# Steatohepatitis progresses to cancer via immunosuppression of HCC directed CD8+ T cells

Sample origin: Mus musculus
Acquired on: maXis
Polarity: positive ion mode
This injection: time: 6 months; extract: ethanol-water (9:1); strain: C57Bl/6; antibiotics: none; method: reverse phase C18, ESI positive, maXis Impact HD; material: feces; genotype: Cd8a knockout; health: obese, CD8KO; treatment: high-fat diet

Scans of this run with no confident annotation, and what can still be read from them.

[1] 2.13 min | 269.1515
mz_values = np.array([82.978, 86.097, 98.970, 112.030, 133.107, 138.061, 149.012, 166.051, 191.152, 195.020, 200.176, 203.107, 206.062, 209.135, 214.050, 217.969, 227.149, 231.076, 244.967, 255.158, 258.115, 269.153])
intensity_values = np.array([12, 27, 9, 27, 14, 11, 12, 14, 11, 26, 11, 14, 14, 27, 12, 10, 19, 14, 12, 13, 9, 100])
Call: Ion formula probably C13H21N2O4+. This scan alone may not settle the call.

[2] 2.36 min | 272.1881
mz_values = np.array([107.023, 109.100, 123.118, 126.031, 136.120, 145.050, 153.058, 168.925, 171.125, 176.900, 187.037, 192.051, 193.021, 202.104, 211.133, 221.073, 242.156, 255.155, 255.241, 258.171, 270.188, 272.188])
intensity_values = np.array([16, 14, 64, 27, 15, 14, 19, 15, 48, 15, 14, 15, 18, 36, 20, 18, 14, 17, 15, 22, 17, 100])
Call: By mass alone: 123.118 C9H15+.

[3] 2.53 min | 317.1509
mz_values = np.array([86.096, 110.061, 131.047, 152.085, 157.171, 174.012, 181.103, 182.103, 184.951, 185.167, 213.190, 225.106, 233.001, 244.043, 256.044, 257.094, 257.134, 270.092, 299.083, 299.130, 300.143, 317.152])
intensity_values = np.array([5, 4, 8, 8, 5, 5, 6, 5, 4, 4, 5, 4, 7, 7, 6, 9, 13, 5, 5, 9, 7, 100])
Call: Ion formula probably C17H21N2O4+. This ion alone may not settle the call.

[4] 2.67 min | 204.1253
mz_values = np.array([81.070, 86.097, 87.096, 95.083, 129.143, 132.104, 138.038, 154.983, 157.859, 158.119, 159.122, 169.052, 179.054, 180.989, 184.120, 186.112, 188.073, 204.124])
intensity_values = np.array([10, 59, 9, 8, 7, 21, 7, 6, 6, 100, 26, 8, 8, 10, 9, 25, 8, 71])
label = ["C6H9+ (loss of C3H9NO4)", "C5H12N+ (loss of C4H6O4)", "", "", "", "C6H14NO2+ (loss of C3H4O2)", "", "", "", "C8H16NO2+ (loss of CH2O2)", "", "", "", "", "", "C9H16NO3+ (loss of H2O)", "", "precursor"]
Call: Ion formula C9H18NO4+; adduct and structure open. Class: Carboxylic acids and derivatives. This scan alone may not settle the call. Confidence 0.96.

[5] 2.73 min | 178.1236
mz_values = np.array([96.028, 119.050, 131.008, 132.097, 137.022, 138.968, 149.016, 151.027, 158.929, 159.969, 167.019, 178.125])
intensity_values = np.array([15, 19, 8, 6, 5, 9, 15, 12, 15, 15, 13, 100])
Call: Ion formula probably C11H16NO+. The call may need more than this one scan.

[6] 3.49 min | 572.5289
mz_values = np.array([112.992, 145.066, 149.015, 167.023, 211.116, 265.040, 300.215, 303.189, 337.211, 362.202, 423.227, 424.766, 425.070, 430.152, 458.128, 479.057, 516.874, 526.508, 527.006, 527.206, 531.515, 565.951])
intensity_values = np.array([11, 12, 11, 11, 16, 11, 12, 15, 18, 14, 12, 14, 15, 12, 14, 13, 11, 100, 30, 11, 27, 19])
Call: Unassigned.

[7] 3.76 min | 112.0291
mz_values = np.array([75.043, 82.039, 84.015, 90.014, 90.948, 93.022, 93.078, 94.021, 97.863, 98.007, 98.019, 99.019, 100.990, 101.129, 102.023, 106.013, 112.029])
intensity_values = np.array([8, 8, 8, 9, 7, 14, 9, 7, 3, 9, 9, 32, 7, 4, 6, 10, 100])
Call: No confident match or formula.

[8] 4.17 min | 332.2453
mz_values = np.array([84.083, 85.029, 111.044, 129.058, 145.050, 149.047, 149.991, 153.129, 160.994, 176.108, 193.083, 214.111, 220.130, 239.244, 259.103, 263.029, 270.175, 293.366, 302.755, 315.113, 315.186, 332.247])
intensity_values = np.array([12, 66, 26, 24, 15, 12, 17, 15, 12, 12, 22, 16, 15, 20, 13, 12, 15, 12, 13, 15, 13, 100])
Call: By mass alone: 84.083 C5H10N+. Often a marker: 84.083 (lysine or pipecolate immonium); isomers are possible. Formula candidates: C17H34NO5+ (score 0.25, explains 44%).

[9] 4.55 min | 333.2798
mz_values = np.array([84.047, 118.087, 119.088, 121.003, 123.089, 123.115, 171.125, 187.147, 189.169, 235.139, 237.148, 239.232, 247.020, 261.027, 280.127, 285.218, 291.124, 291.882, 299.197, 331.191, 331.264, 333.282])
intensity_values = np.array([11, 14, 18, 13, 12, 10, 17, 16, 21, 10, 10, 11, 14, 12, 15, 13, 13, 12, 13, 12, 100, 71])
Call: Ion formula probably C22H37O2+. Much of the strong signal is not assigned to this ion.

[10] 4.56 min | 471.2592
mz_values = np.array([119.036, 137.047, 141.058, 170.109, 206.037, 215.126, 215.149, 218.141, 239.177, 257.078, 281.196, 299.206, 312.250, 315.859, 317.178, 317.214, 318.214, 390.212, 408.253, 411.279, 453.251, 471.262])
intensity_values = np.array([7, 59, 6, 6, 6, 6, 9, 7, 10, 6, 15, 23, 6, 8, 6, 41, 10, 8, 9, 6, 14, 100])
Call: Losses from the precursor: H2O to 453.251.

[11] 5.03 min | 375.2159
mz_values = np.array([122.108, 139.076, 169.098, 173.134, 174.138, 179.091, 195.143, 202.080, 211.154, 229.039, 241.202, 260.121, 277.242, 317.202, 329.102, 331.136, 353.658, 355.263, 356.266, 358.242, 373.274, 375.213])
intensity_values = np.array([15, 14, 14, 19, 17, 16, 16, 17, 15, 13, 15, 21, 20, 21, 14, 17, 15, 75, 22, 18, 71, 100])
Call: Ion formula probably C20H32NaO5+. This ion alone may not settle the call. Much of the strong signal is not assigned to this ion.

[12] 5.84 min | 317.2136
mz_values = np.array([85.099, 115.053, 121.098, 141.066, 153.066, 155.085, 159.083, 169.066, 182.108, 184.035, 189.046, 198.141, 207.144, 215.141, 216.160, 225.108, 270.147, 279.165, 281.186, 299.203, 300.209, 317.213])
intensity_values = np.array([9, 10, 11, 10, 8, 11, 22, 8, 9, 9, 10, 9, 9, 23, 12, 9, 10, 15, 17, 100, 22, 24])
label = ["", "C9H7+", "", "", "", "C12H11+ (loss of C8H18O3)", "C11H11O+ (loss of C9H18O2)", "C12H9O+ (loss of C8H20O2)", "", "", "", "", "", "", "", "", "", "", "", "C20H27O2+ (loss of H2O)", "", "precursor"]
Call: Ion formula probably C20H29O3+. Confidence 0.88.
Candidates for C20H28O3 [M+H]+, with the chance of each: 0.34 Gestronol, CC(=O)C1(O)CCC2C3CCC4=CC(=O)CCC4C3CCC21C | 0.66 not listed

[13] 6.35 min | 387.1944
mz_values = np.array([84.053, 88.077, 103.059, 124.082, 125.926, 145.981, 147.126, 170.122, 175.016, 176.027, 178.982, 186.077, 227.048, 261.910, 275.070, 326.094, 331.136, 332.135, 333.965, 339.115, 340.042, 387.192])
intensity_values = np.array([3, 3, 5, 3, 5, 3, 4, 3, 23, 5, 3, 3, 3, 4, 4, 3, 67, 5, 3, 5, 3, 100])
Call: Likely formula C21H26N2O5 ([M+H]+, ion C21H27N2O5+).

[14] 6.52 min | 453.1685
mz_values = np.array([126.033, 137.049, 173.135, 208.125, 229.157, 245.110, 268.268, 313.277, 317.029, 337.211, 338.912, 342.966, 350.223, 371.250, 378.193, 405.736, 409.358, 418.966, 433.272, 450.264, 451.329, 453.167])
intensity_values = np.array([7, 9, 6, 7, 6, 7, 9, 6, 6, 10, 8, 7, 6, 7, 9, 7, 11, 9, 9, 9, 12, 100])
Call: Ion formula probably C24H30KO6+. This ion alone may not settle the call.

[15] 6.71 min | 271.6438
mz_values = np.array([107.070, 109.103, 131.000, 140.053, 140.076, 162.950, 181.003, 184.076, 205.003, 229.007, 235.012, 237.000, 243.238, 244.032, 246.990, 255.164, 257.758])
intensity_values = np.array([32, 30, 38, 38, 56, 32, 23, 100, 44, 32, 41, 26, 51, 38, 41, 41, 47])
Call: Unassigned.

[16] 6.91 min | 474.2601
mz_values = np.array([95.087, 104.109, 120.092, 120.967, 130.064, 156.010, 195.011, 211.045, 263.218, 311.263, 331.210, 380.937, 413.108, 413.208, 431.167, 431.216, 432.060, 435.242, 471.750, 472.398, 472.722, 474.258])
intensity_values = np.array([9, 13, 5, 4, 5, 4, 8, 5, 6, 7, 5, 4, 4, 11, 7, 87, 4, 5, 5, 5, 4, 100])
label = ["C7H11+", "C5H14NO+", "", "", "", "", "", "", "", "C19H35O3+ (loss of C2H7NNaO4P)", "", "", "", "C19H35NaO6P+ (loss of C2H7NO)", "", "C19H37NaO7P+ (loss of C2H5N)", "", "", "", "", "", "precursor"]
Call: A weak lead: LPE 16:1, C21H42NO7P, [M+Na]+. Confidence 0.58.

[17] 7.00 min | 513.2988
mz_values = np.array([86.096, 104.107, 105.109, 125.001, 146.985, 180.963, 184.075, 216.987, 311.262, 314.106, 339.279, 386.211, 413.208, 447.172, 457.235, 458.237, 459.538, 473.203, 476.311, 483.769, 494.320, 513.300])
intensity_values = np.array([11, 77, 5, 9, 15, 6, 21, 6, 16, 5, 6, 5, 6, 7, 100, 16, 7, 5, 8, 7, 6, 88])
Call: Losses from the precursor: C4H8 to 457.235. By mass alone: 104.107 C5H14NO+, 86.096 C5H12N+. Often a marker: 104.107 (choline); isomers are possible.

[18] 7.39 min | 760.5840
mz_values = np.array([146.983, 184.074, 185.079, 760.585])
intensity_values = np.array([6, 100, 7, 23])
label = ["", "C5H15NO4P+", "", "precursor"]
Call: Likely formula C42H82NO8P ([M+H]+, ion C42H83NO8P+). Class: Glycerophospholipids. Confidence 0.91.

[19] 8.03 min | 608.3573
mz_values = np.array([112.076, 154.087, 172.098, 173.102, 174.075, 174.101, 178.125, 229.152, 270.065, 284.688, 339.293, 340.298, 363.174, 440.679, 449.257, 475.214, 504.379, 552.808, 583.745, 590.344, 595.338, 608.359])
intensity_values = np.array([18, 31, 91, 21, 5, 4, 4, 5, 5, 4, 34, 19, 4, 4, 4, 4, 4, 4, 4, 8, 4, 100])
label = ["C6H10NO+", "C8H12NO2+", "C8H14NO3+", "", "C7H12NO4+", "", "C11H16NO+", "", "C11H12NO7+", "", "C21H39O3+", "", "", "", "", "", "", "", "", "C29H53NO9P+ (loss of H2O)", "", "precursor"]
Call: Ion formula probably C29H55NO10P+. Confidence 0.53.
Candidates for C29H54NO10P [M+H]+, with the chance of each: 0.24 CCCCCCCCC=CCCCCCCCC(=O)OCC(O)COP(=O)(O)OCC(NC(=O)CCCC)C(=O)O | 0.76 not listed

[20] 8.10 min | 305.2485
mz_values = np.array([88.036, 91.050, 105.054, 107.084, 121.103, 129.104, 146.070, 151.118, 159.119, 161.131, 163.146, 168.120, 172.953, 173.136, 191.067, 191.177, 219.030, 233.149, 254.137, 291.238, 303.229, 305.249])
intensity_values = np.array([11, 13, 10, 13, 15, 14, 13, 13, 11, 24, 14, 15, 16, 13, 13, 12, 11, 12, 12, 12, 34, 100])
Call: By mass alone: 121.103 C9H13+, 105.054 C4H9O3+.

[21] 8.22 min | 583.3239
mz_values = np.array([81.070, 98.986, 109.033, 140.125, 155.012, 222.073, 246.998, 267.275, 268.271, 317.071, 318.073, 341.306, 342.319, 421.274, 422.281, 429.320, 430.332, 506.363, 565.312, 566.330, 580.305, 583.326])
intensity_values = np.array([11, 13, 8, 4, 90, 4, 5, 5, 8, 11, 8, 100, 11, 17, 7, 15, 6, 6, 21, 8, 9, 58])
label = ["C6H9+", "H4O4P+", "", "", "C3H8O5P+", "", "", "", "", "", "", "C21H41O3+", "", "C21H42O6P+ (loss of C6H10O5)", "", "", "", "", "C27H50O10P+ (loss of H2O)", "", "", "precursor"]
Call: Likely the lipid LPI 18:0 (C27H53O12P, [M+H-H2O]+). This scan alone may not settle the call. Confidence 0.79.

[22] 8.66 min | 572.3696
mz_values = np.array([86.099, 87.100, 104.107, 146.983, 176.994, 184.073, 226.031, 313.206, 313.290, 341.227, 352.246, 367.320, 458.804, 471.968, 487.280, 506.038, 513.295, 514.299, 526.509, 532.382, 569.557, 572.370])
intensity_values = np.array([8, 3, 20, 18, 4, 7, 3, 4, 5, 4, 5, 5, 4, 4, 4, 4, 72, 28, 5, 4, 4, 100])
label = ["C5H12N+", "", "C5H14NO+", "C2H5NaO4P+", "", "", "", "", "", "", "C18H35NNaO4+", "", "", "", "C23H45NaO7P+ (loss of C5H11N)", "", "C25H47NaO7P+ (loss of C3H9N)", "", "", "", "", "precursor"]
Call: Likely the lipid LPC 20:1 (C28H56NO7P, [M+Na]+). Confidence 0.83.
